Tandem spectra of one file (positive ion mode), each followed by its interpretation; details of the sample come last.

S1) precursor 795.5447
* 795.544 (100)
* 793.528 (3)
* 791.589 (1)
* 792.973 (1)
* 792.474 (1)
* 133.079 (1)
Ion formula probably C39H80NaO14+. This ion alone may not settle the call. Observed at 286 s.

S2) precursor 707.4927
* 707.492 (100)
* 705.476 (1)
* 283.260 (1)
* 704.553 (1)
Ion formula C35H72NaO12+; adduct and structure open. This ion alone may not settle the call. Observed at 288 s.

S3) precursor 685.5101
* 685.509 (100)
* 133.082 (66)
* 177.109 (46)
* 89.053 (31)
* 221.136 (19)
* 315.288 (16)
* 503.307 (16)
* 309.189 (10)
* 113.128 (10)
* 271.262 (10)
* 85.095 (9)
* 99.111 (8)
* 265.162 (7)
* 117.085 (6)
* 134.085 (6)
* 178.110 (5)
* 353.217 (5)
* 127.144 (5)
Ion formula probably C35H73O12+. This scan alone may not settle the call. Observed at 289 s.

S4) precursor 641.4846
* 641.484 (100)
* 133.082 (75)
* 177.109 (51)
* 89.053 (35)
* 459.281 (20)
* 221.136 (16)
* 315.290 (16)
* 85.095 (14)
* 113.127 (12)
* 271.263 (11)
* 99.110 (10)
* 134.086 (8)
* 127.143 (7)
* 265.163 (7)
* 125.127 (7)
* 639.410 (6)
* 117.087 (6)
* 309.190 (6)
Ion formula probably C33H69O11+. This scan alone may not settle the call. Some main peaks are unassigned, so the spectrum may be mixed. Observed at 290 s.

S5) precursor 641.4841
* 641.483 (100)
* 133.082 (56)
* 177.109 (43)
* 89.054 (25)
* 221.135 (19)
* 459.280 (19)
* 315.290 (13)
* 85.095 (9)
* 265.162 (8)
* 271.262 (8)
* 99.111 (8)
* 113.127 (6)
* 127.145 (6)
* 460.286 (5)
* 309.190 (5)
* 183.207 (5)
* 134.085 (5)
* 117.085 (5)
Ion formula probably C33H69O11+. This scan alone may not settle the call. Observed at 290 s.

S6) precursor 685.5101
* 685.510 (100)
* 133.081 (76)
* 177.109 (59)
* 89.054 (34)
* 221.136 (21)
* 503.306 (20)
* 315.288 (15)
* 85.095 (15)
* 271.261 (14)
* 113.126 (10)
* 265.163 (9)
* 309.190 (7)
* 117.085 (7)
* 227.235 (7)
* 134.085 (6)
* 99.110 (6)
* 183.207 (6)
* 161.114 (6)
Ion formula probably C35H73O12+. This scan alone may not settle the call. Some main peaks are unassigned, so the spectrum may be mixed. Observed at 290 s.

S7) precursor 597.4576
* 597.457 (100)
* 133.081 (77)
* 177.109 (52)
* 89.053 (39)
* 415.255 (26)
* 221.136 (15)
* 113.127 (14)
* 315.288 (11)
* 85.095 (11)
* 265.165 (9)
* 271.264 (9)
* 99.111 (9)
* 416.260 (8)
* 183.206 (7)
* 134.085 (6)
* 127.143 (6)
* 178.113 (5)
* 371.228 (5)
Likely formula C31H64O10 ([M+H]+, ion C31H65O10+). Some main peaks are unassigned, so the spectrum may be mixed. Observed at 290 s.

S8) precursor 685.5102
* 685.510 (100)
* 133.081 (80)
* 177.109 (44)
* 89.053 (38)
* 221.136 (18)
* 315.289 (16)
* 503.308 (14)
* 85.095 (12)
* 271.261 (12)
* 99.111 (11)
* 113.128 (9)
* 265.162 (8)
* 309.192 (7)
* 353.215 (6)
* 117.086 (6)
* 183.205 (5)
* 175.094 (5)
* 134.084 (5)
Ion formula probably C35H73O12+. This scan alone may not settle the call. Some main peaks are unassigned, so the spectrum may be mixed. Observed at 291 s.

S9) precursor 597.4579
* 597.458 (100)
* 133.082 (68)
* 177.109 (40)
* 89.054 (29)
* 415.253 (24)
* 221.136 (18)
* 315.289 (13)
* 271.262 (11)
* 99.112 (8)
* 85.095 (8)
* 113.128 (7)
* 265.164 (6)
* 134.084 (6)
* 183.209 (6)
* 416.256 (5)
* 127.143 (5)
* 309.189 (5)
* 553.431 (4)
Likely formula C31H64O10 ([M+H]+, ion C31H65O10+). Observed at 292 s.

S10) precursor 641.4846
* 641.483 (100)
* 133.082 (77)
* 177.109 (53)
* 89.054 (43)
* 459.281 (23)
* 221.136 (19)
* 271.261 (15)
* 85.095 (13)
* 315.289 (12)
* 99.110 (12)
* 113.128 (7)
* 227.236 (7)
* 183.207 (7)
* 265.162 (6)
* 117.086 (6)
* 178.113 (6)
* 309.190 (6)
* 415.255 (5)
Ion formula probably C33H69O11+. This scan alone may not settle the call. Some main peaks are unassigned, so the spectrum may be mixed. Observed at 292 s.

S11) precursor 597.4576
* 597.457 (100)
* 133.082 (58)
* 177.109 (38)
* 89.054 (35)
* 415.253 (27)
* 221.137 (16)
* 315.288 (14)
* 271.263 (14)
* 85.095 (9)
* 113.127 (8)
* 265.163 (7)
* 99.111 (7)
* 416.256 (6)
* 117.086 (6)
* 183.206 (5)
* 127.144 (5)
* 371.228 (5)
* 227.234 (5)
Likely formula C31H64O10 ([M+H]+, ion C31H65O10+). Observed at 293 s.

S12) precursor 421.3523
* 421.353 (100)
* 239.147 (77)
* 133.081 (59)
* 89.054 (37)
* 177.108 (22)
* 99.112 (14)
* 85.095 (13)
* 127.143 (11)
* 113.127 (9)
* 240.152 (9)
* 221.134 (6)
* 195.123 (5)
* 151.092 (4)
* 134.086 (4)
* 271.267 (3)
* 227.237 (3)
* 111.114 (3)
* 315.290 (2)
Ion formula C23H49O6+; adduct and structure open. This scan alone may not settle the call. Observed at 293 s.

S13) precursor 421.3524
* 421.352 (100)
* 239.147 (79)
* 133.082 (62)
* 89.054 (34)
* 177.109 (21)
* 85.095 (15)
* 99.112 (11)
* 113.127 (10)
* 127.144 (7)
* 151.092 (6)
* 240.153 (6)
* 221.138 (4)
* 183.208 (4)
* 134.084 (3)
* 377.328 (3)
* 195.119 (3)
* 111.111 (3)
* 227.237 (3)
Ion formula C23H49O6+; adduct and structure open. This scan alone may not settle the call. Observed at 294 s.

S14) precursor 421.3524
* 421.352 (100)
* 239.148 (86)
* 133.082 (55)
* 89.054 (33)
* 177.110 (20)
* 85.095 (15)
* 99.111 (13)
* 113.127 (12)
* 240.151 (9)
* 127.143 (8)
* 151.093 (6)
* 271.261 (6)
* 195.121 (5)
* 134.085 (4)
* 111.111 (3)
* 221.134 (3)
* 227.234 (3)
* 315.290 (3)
Ion formula C23H49O6+; adduct and structure open. This scan alone may not settle the call. Observed at 294 s.

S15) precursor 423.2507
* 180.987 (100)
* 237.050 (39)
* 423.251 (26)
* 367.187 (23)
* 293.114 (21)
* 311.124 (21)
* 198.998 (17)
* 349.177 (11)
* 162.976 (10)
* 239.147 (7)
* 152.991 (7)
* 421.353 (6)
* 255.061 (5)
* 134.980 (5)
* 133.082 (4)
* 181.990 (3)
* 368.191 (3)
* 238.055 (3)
Ion formula C20H40O7P+; adduct and structure open. (p = 0.93). Observed at 297 s.
Peak assignments: 198.998 = C4H8O7P+ | 237.050 = C8H14O6P+ | 255.061 = C8H16O7P+ | 293.114 = C12H22O6P+ | 311.124 = C12H24O7P+ | 349.177 = C16H30O6P+ (loss of C4H10O) | 367.187 = C16H32O7P+ (loss of C4H8) | 423.251 = C20H40O7P+ precursor

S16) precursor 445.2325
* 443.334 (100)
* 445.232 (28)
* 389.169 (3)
Ion formula C20H39NaO7P+; adduct and structure open. This ion alone may not settle the call. Some main peaks are unassigned, so the spectrum may be mixed. Observed at 297 s.

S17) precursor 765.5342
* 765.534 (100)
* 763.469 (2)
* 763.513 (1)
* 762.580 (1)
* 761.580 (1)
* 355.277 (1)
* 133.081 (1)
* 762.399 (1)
Ion formula probably C42H79NaO8P+. This ion alone may not settle the call. Observed at 298 s.

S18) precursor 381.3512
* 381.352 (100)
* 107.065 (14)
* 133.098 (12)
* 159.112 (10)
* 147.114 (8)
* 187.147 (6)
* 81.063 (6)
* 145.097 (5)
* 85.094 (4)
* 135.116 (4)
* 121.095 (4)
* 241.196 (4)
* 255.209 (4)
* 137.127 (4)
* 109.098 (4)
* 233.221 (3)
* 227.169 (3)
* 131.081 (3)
Ion formula probably C28H45+. Observed at 304 s.

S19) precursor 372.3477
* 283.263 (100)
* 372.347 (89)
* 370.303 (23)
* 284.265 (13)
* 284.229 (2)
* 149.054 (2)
[M]+ of C22H46NO3; a weak lead is 2-hexadecanoyloxyethyl-(2-hydroxyethyl)-dimethylazanium, CCCCCCCCCCCCCCCC(=O)OCC[N+](C)(C)CCO or something close to it. (p = 0.69). Observed at 304 s.
Peak assignments: 283.263 = C18H35O2+ (loss of C4H11NO) | 372.347 = C22H46NO3+ precursor
Chance of each structure for C22H46NO3 [M]+: 0.69 2-hexadecanoyloxyethyl-(2-hydroxyethyl)-dimethylazanium, CCCCCCCCCCCCCCCC(=O)OCC[N+](C)(C)CCO | 0.31 not listed

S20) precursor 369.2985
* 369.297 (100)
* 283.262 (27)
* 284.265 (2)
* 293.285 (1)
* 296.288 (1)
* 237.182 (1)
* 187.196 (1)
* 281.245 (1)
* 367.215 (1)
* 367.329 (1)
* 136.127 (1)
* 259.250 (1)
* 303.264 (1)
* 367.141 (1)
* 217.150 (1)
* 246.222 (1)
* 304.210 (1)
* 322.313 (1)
Ion formula probably C22H41O4+. This scan alone may not settle the call. (p = 0.69). Observed at 304 s.
Peak assignments: 283.262 = C18H35O2+ (loss of C4H6O2) | 293.285 = C20H37O+ (loss of C2H4O3) | 369.297 = C22H41O4+ precursor

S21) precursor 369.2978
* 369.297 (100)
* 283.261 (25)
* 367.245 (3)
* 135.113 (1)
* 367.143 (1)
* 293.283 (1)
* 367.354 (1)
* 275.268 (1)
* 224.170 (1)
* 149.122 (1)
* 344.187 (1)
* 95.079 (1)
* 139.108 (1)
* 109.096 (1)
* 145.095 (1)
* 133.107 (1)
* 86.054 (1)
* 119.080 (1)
Ion formula probably C22H41O4+. This scan alone may not settle the call. (p = 0.69). Observed at 305 s.
Peak assignments: 283.261 = C18H35O2+ (loss of C4H6O2) | 369.297 = C22H41O4+ precursor

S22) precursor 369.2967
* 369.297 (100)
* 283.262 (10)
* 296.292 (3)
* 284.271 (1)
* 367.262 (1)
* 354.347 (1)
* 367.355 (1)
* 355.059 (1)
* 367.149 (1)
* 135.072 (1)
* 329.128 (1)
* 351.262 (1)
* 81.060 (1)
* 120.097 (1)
Ion formula probably C22H41O4+. This scan alone may not settle the call. (p = 0.73). Observed at 306 s.
Peak assignments: 283.262 = C18H35O2+ (loss of C4H6O2) | 369.297 = C22H41O4+ precursor

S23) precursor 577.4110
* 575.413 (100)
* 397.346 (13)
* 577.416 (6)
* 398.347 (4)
Ion formula probably C34H57O7+. This scan alone may not settle the call. Some main peaks are unassigned, so the spectrum may be mixed. Observed at 306 s.

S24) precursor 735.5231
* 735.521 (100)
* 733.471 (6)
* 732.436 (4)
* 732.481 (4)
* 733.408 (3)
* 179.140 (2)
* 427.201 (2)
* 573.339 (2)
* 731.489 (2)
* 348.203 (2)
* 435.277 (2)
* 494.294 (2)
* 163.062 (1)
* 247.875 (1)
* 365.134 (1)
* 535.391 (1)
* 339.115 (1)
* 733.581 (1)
Ion formula probably C37H76NaO12+. This ion alone may not settle the call. Observed at 307 s.

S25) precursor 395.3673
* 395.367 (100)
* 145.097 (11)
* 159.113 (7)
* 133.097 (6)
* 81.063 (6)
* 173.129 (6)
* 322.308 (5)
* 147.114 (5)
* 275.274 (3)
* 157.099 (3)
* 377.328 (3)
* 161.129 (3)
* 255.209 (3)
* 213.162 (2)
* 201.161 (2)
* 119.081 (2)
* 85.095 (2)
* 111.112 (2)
Ion formula probably C29H47+. This scan alone may not settle the call. Observed at 308 s.

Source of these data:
Source: Homo sapiens
Mass spectrometer: maXis
Run details: clinical group: healthy; material: skin
Title: DrugMetabolism
